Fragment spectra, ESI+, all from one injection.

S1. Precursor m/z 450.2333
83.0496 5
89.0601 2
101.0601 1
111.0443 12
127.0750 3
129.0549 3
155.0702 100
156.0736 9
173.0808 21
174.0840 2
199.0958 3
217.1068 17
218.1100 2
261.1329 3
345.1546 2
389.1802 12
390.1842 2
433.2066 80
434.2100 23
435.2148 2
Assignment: Likely 1,4,7,14,17,20-hexaoxacyclohexacosane-8,13,21,26-tetrone, O=C1CCCCC(=O)OCCOCCOC(=O)CCCCC(=O)OCCOCCO1 (C20H32O10, [M+NH4]+). (p = 0.74). Observed at 8.1 min.
Peak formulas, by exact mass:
83.0496 = C5H7O+
111.0443 = C6H7O2+
155.0702 = C8H11O3+
173.0808 = C8H13O4+
217.1068 = C10H17O5+
389.1802 = C18H29O9+ (C2H7NO lost)
433.2066 = C20H33O10+ (NH3 lost)
Possible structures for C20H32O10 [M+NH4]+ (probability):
1,4,7,14,17,20-hexaoxacyclohexacosane-8,13,21,26-tetrone, O=C1CCCCC(=O)OCCOCCOC(=O)CCCCC(=O)OCCOCCO1 0.74
none of these 0.26

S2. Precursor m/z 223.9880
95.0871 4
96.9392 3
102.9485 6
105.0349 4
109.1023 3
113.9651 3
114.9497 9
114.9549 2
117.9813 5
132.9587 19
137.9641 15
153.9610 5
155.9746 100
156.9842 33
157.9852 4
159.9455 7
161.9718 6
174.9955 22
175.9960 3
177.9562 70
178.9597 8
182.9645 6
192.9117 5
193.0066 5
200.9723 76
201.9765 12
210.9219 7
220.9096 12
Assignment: Likely inorganic or metal-containing ion. (p = 0.80). Observed at 8.1 min.

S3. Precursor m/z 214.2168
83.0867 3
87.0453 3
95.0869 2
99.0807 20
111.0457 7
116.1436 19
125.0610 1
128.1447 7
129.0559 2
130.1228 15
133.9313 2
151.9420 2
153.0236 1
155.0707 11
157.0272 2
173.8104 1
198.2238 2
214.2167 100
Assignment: Ion C13H28NO+, likely [M+H]+ of C13H27NO; structure open. This scan alone may not settle the call. (p = 0.91). Observed at 8.1 min.
Peak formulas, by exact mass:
83.0867 = C6H11+
95.0869 = C7H11+
99.0807 = C6H11O+
116.1436 = C7H18N+ (C6H10O lost)
128.1447 = C8H18N+ (C5H10O lost)
130.1228 = C7H16NO+ (C6H12 lost)
214.2167 = C13H28NO+ precursor

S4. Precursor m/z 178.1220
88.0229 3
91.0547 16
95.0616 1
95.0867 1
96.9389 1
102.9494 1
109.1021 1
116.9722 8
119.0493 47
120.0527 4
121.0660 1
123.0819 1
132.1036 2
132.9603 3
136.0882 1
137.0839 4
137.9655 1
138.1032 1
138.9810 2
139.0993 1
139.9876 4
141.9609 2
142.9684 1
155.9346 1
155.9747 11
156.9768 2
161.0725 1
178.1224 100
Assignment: Ion formula C11H16NO+; adduct and structure open. This scan alone may not settle the call. (p = 0.97). Observed at 8.0 min.
Peak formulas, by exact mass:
91.0547 = C7H7+ (C4H9NO lost)
119.0493 = C8H7O+ (C3H9N lost)
178.1224 = C11H16NO+ precursor

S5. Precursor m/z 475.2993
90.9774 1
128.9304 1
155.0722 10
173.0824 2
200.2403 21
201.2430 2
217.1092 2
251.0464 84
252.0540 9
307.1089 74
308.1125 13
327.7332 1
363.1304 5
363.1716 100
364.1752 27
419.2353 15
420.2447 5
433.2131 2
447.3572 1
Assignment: Ion C28H44O4P+, likely [M+H]+ of C28H43O4P; structure open. Likely class: Organic phosphoric acids and derivatives. (p = 0.89). Observed at 8.1 min.
Peak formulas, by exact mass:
251.0464 = C12H12O4P+
307.1089 = C16H20O4P+
363.1716 = C20H28O4P+
419.2353 = C24H36O4P+ (C4H8 lost)
Possible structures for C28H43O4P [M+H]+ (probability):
bis(2,4-ditert-butylphenyl) hydrogen phosphate, CC(C)(C)c1ccc(OP(=O)(O)Oc2ccc(C(C)(C)C)cc2C(C)(C)C)c(C(C)(C)C)c1 0.30
bis(2,6-ditert-butylphenyl) hydrogen phosphate, CC(C)(C)c1cccc(C(C)(C)C)c1OP(=O)(O)Oc1c(C(C)(C)C)cccc1C(C)(C)C 0.07
CC(C)(C)CC(C)(C)c1ccc(OP(=O)(O)Oc2ccc(C(C)(C)CC(C)(C)C)cc2)cc1 0.04
bis(3,5-ditert-butylphenyl) hydrogen phosphate, CC(C)(C)c1cc(OP(=O)(O)Oc2cc(C(C)(C)C)cc(C(C)(C)C)c2)cc(C(C)(C)C)c1 0.03
none of these 0.56

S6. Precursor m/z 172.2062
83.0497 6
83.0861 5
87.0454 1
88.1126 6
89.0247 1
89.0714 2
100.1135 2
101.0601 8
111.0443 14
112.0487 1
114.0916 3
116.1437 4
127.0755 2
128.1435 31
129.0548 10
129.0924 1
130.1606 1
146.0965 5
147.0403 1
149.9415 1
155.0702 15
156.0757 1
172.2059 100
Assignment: Ion formula probably C11H26N+. This spectrum alone may not be enough to confirm it. Observed at 8.0 min.

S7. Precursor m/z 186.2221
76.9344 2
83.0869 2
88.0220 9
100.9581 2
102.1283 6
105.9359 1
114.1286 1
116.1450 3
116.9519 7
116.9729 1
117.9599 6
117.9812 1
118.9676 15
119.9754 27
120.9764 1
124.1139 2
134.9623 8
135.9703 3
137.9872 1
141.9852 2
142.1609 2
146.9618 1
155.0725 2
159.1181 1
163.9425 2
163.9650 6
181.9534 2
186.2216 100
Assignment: Ion formula probably C12H28N+. This scan alone may not settle the call. Observed at 8.1 min.

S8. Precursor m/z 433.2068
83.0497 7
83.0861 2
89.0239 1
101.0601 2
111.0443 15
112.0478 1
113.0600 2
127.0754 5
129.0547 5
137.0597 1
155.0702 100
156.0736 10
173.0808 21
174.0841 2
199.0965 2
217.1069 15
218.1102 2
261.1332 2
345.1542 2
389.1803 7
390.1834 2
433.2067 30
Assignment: Tentatively 1,4,7,14,17,20-hexaoxacyclohexacosane-8,13,21,26-tetrone, O=C1CCCCC(=O)OCCOCCOC(=O)CCCCC(=O)OCCOCCO1 (C20H32O10, [M+H]+). Likely class: Carboxylic acids and derivatives. (p = 0.67). Observed at 8.0 min.
Peak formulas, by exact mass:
83.0497 = C5H7O+
111.0443 = C6H7O2+
127.0754 = C7H11O2+
129.0547 = C6H9O3+
155.0702 = C8H11O3+
173.0808 = C8H13O4+
217.1069 = C10H17O5+
389.1803 = C18H29O9+ (C2H4O lost)
433.2067 = C20H33O10+ precursor
Possible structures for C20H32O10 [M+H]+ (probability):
1,4,7,14,17,20-hexaoxacyclohexacosane-8,13,21,26-tetrone, O=C1CCCCC(=O)OCCOCCOC(=O)CCCCC(=O)OCCOCCO1 0.67
none of these 0.33

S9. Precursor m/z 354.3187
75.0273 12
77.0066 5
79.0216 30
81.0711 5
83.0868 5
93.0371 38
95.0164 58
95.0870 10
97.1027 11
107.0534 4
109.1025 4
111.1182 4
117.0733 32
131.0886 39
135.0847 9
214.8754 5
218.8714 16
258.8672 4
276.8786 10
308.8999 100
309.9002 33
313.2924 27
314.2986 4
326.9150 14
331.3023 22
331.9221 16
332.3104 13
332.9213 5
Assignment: Low-mass fragments fit 97.1027 C7H13+, 95.0870 C7H11+, 81.0711 C6H9+. Observed at 8.1 min.

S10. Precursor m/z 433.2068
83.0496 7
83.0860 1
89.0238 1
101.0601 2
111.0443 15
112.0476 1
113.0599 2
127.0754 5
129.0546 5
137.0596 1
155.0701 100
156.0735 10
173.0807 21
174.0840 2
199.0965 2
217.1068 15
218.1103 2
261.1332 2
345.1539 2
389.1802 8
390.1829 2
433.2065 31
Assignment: Tentatively 1,4,7,14,17,20-hexaoxacyclohexacosane-8,13,21,26-tetrone, O=C1CCCCC(=O)OCCOCCOC(=O)CCCCC(=O)OCCOCCO1 (C20H32O10, [M+H]+). Likely class: Carboxylic acids and derivatives. (p = 0.67). Observed at 8.1 min.
Peak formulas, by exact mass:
83.0496 = C5H7O+
111.0443 = C6H7O2+
127.0754 = C7H11O2+
129.0546 = C6H9O3+
155.0701 = C8H11O3+
173.0807 = C8H13O4+
217.1068 = C10H17O5+
389.1802 = C18H29O9+ (C2H4O lost)
433.2065 = C20H33O10+ precursor
Possible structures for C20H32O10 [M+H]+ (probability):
1,4,7,14,17,20-hexaoxacyclohexacosane-8,13,21,26-tetrone, O=C1CCCCC(=O)OCCOCCOC(=O)CCCCC(=O)OCCOCCO1 0.67
none of these 0.33

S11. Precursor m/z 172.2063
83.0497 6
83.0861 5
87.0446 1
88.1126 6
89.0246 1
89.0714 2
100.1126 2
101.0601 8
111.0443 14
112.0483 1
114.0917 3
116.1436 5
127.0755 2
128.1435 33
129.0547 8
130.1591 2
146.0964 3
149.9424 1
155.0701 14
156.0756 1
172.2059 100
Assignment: Ion formula probably C11H26N+. This spectrum alone may not be enough to confirm it. Observed at 8.1 min.

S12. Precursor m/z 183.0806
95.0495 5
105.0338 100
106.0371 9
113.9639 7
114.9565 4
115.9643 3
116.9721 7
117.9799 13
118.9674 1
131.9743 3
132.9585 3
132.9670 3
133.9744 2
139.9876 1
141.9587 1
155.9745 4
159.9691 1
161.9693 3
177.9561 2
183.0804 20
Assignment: Likely Benzophenone, O=C(c1ccccc1)c1ccccc1 (C13H10O, [M+H]+). Likely class: Benzene and substituted derivatives. (p = 0.78). Observed at 8.1 min.
Peak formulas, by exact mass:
95.0495 = C6H7O+ (C7H4 lost)
105.0338 = C7H5O+ benzoyl
183.0804 = C13H11O+ precursor
Possible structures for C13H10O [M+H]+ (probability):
Benzophenone, O=C(c1ccccc1)c1ccccc1 0.78
none of these 0.22

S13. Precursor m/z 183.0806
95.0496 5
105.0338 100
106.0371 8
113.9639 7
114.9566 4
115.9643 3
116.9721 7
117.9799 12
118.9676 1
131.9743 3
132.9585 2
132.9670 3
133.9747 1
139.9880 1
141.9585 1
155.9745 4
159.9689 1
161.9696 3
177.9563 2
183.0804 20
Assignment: Likely Benzophenone, O=C(c1ccccc1)c1ccccc1 (C13H10O, [M+H]+). Likely class: Benzene and substituted derivatives. (p = 0.78). Observed at 8.0 min.
Peak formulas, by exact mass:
95.0496 = C6H7O+ (C7H4 lost)
105.0338 = C7H5O+ benzoyl
183.0804 = C13H11O+ precursor
Possible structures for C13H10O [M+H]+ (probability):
Benzophenone, O=C(c1ccccc1)c1ccccc1 0.78
none of these 0.22

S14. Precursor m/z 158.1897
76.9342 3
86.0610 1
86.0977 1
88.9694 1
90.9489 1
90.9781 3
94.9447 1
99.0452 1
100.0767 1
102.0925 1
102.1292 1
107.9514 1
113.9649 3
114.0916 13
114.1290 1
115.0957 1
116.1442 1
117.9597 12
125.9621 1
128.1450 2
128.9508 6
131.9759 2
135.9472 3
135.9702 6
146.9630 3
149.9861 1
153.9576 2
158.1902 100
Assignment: Likely inorganic or metal-containing ion. This scan alone may not settle the call. (p = 0.78). Observed at 8.0 min.

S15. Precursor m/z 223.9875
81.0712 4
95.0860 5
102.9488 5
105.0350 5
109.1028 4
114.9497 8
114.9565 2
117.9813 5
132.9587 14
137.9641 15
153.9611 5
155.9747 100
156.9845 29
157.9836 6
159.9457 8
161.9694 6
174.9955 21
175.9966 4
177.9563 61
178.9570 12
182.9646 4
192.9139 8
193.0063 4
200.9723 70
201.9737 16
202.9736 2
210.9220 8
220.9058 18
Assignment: Likely inorganic or metal-containing ion. (p = 0.80). Observed at 8.0 min.

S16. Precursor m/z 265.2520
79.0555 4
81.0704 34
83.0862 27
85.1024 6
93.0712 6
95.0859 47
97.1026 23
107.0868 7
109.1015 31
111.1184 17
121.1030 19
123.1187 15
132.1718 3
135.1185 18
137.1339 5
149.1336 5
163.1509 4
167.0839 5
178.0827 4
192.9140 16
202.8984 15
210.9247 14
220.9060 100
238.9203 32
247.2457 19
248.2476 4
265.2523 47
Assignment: Ion formula C18H33O+; adduct and structure open. Likely class: Fatty Acyls. This scan alone may not settle the call. (p = 0.96). Observed at 8.0 min.
Peak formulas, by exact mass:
79.0555 = C6H7+
81.0704 = C6H9+
83.0862 = C6H11+
85.1024 = C6H13+
93.0712 = C7H9+
95.0859 = C7H11+
97.1026 = C7H13+
107.0868 = C8H11+
109.1015 = C8H13+
111.1184 = C8H15+
121.1030 = C9H13+
123.1187 = C9H15+
135.1185 = C10H15+
137.1339 = C10H17+
149.1336 = C11H17+
247.2457 = C18H31+ (H2O lost)
265.2523 = C18H33O+ precursor

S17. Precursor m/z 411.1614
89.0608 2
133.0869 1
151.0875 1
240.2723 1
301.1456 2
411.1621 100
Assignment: Ion C18H28NaO9+, likely [M+Na]+ of C18H28O9; structure open. This ion alone may not settle the call. (p = 0.76). Observed at 8.1 min.
Peak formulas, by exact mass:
89.0608 = C4H9O2+
133.0869 = C6H13O3+
301.1456 = C16H22NaO4+
411.1621 = C18H28NaO9+ precursor

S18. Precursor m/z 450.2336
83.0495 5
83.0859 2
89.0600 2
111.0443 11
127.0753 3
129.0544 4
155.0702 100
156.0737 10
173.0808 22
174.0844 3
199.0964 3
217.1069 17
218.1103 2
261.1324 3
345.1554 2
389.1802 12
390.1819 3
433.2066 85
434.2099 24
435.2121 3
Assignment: Likely 1,4,7,14,17,20-hexaoxacyclohexacosane-8,13,21,26-tetrone, O=C1CCCCC(=O)OCCOCCOC(=O)CCCCC(=O)OCCOCCO1 (C20H32O10, [M+NH4]+). Likely class: Carboxylic acids and derivatives. (p = 0.74). Observed at 8.0 min.
Peak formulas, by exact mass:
83.0495 = C5H7O+
111.0443 = C6H7O2+
155.0702 = C8H11O3+
173.0808 = C8H13O4+
217.1069 = C10H17O5+
389.1802 = C18H29O9+ (C2H7NO lost)
433.2066 = C20H33O10+ (NH3 lost)
Possible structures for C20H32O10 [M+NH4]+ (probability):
1,4,7,14,17,20-hexaoxacyclohexacosane-8,13,21,26-tetrone, O=C1CCCCC(=O)OCCOCCOC(=O)CCCCC(=O)OCCOCCO1 0.74
none of these 0.26

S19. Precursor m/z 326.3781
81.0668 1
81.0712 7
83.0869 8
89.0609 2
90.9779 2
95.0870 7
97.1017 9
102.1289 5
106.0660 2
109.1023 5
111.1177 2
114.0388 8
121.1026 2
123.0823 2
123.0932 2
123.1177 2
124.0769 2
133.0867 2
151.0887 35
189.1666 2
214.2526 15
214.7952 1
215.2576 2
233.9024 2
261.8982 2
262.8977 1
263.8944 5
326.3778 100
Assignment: Ion formula probably C22H48N+. This spectrum alone may not be enough to confirm it. Observed at 8.1 min.

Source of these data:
Source: Homo sapiens
Instrument: Q Exactive
Preparation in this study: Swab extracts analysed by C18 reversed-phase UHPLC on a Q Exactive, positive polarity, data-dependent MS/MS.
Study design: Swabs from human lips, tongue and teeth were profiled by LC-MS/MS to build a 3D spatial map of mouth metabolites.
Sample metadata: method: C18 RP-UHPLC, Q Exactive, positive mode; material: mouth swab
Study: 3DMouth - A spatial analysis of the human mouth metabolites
Tags: Human, Swab, Mouth, Teeth
Accession: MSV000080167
